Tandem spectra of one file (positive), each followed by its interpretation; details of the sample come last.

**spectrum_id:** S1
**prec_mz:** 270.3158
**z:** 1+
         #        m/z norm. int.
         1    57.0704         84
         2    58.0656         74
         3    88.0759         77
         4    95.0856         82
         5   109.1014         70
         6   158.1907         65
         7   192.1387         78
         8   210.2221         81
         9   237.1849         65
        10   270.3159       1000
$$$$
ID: Ion formula C18H40N+; adduct and structure open. It comes off at 253 s.

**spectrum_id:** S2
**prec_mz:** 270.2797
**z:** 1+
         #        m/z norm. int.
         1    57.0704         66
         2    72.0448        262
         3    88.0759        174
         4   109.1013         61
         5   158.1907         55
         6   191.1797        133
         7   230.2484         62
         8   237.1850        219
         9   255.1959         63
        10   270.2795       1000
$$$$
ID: Ion formula probably C17H36NO+. It comes off at 260 s.
Fragment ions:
- 57.0704 = C4H9+
- 72.0448 = C3H6NO+
- 88.0759 = C4H10NO+
- 109.1013 = C8H13+
- 158.1907 = C10H24N+
- 230.2484 = C14H32NO+
- 270.2795 = precursor

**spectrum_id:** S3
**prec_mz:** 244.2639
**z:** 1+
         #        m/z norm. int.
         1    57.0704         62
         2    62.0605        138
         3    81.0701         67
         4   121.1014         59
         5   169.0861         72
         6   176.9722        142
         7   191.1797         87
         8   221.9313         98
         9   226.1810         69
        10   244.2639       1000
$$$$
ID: Ion formula probably C15H34NO+. It comes off at 250 s.

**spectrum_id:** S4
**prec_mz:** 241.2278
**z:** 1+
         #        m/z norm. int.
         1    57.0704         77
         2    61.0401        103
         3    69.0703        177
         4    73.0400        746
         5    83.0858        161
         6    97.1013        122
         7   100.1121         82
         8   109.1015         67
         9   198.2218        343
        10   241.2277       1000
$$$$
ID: C14H29N2O+; most likely C14H28N2O as [M+H]+. No structure assigned. It comes off at 252 s.
Possible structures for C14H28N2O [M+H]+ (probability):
- 5,5-dipentyl-1,3-diazinan-2-one, CCCCCC1(CCCCC)CNC(=O)NC1 (8%)
- 4-undecylimidazolidin-2-one, CCCCCCCCCCCC1CNC(=O)N1 (8%)
- not listed (84%)
Fragment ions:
- 57.0704 = C4H9+
- 69.0703 = C5H9+
- 73.0400 = C2H5N2O+
- 83.0858 = C6H11+
- 97.1013 = C7H13+
- 100.1121 = C6H14N+
- 109.1015 = C8H13+
- 198.2218 = C13H28N+
- 241.2277 = precursor

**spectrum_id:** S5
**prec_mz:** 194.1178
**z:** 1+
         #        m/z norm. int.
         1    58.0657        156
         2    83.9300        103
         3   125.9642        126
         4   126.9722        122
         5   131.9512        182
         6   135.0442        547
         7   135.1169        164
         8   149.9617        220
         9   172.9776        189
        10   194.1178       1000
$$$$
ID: Ion formula probably C11H16NO2+. A better scan would help confirm this. It comes off at 248 s.

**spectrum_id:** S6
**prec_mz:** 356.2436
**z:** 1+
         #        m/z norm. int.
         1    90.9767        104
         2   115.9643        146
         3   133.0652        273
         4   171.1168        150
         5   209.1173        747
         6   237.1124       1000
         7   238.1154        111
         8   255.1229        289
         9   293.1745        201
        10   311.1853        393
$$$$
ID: Ion formula C19H34NO5+; adduct and structure open. Another ion of the same compound would help confirm this. It comes off at 260 s.
Fragment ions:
- 133.0652 = C9H9O+
- 171.1168 = C13H15+
- 209.1173 = C12H17O3+
- 255.1229 = C13H19O5+
- 293.1745 = C17H25O4+
- 311.1853 = C17H27O5+

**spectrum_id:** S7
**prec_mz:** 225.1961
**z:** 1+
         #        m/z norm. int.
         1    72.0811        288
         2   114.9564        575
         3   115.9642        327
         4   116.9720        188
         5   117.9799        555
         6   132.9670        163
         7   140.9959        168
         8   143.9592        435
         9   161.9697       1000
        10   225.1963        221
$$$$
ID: Ion formula C13H25N2O+; adduct and structure open. A better scan would help confirm this. Much of the strong signal is not assigned to this ion. It comes off at 255 s.

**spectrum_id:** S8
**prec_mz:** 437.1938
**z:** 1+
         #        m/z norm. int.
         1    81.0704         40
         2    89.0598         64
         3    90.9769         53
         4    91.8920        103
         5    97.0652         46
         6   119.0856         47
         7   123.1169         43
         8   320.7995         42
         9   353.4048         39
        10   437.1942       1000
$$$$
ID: Ion formula probably C24H30NaO6+. A better scan would help confirm this. It comes off at 259 s.

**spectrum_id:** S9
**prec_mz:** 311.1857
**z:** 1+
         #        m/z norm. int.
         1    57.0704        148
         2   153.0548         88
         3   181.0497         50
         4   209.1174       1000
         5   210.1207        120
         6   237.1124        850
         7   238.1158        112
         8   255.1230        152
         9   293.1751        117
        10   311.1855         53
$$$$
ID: Ion formula probably C17H27O5+. It comes off at 261 s.
Fragment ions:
- 57.0704 = C4H9+
- 153.0548 = C8H9O3+
- 181.0497 = C9H9O4+
- 209.1174 = C12H17O3+
- 237.1124 = C13H17O4+
- 255.1230 = C13H19O5+
- 293.1751 = C17H25O4+
- 311.1855 = precursor

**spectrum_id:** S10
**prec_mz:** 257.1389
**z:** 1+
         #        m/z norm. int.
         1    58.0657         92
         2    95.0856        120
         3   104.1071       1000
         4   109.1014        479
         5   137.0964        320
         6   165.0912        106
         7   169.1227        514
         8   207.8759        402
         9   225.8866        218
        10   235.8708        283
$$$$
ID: C13H21O5+; most likely C13H20O5 as [M+H]+. No structure assigned. Much of the strong signal is not assigned to this ion. It comes off at 249 s.

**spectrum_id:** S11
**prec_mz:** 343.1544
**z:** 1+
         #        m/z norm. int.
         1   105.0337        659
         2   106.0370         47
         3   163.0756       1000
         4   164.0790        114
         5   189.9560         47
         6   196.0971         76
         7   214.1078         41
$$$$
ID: [M+H]+ of C20H22O5; probably Di(propylene glycol) dibenzoate, CC(COCC(C)OC(=O)c1ccccc1)OC(=O)c1ccccc1 or a near isomer. Likely class: Benzene and substituted derivatives. It comes off at 262 s.
Possible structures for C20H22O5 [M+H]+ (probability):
- Di(propylene glycol) dibenzoate, CC(COCC(C)OC(=O)c1ccccc1)OC(=O)c1ccccc1 (48%)
- 2-(2-benzoyloxypropoxy)propyl benzoate, CC(COC(=O)c1ccccc1)OCC(C)OC(=O)c1ccccc1 (16%)
- 3-(3-benzoyloxypropoxy)propyl benzoate, O=C(OCCCOCCCOC(=O)c1ccccc1)c1ccccc1 (5%)
- 2-(1-benzoyloxypropan-2-yloxy)propyl benzoate, CC(COC(=O)c1ccccc1)OC(C)COC(=O)c1ccccc1 (5%)
- not listed (26%)
Fragment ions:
- 105.0337 = C7H5O+
- 163.0756 = C10H11O2+

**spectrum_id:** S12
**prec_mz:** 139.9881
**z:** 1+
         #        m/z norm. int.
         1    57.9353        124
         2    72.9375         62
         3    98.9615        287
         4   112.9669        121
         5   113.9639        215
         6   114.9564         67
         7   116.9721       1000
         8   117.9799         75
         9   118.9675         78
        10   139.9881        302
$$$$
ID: Reads as inorganic or metal-containing ion. It comes off at 252 s.

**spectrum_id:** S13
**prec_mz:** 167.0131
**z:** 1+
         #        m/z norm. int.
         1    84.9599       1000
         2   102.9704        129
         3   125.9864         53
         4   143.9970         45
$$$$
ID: Reads as inorganic or metal-containing ion. It comes off at 262 s.

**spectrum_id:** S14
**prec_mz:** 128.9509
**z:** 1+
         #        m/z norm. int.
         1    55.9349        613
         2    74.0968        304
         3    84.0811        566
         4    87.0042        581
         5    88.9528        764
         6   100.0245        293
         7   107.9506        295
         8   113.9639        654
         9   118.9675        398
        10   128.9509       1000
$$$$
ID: Not annotated. It comes off at 252 s.

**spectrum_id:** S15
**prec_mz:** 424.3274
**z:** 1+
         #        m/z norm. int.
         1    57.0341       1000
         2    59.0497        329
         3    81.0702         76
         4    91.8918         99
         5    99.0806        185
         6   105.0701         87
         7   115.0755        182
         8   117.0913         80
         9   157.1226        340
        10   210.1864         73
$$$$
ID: Tentatively C=CCOCC(C)OCC(C)OCC(C)OCC(C)OCC(C)OCC(C)O (C21H42O7, [M+NH4]+). It comes off at 255 s.
Possible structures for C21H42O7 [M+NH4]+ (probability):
- C=CCOCC(C)OCC(C)OCC(C)OCC(C)OCC(C)OCC(C)O (58%)
- C=CCOC(C)COC(C)COC(C)COC(C)COC(C)COC(C)CO (in silico) (3%)
- not listed (39%)
Fragment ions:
- 57.0341 = C3H5O+
- 59.0497 = C3H7O+
- 81.0702 = C6H9+
- 99.0806 = C6H11O+
- 105.0701 = C8H9+
- 115.0755 = C6H11O2+
- 117.0913 = C6H13O2+
- 157.1226 = C9H17O2+
- 210.1864 = C13H24NO+

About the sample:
Source: Mus musculus
Acquired on: Q Exactive
Study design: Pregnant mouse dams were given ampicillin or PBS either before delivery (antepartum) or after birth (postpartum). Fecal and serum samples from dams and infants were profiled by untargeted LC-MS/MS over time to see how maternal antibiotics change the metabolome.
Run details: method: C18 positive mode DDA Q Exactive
Data set: Maternal Infant Mouse Antibiotics
Repository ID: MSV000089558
